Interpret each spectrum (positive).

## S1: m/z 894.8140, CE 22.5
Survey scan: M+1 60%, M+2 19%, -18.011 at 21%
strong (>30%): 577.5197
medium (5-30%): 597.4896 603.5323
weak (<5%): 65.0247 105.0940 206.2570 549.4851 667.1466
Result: Ion formula probably C55H108NO7+. Observed at 791 s.
Fragment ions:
  m/z 577.5197 C37H69O4+

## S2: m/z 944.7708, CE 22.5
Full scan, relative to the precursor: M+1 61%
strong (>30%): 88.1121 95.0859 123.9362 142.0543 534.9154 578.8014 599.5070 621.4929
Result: Ion formula probably C61H102NO6+. Observed at 803 s.
Fragment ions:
  m/z 95.0859 C7H11+
  m/z 621.4929 C37H67NO6+•

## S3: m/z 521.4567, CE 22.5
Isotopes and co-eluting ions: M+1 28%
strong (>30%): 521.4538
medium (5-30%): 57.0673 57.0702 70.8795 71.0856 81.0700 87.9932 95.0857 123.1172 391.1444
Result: Ion formula probably C33H61O4+. This spectrum alone may not be enough to confirm it. Observed at 800 s.
Fragment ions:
  m/z 57.0702 C4H9+
  m/z 71.0856 C5H11+
  m/z 81.0700 C6H9+
  m/z 95.0857 C7H11+
  m/z 123.1172 C9H15+
  m/z 521.4538 precursor

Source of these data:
Organism: Homo sapiens
Instrument: Thermo Q Exactive Orbitrap
Study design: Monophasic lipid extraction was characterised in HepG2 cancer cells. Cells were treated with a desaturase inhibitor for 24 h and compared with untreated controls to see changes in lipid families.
This injection: treatment: untreated control; time: 24 h; strain: HepG2; material: HepG2 cells; method: Reversed phase; Acquity CSH C18 (100 x 2.1mm, 1.7um)
Dataset: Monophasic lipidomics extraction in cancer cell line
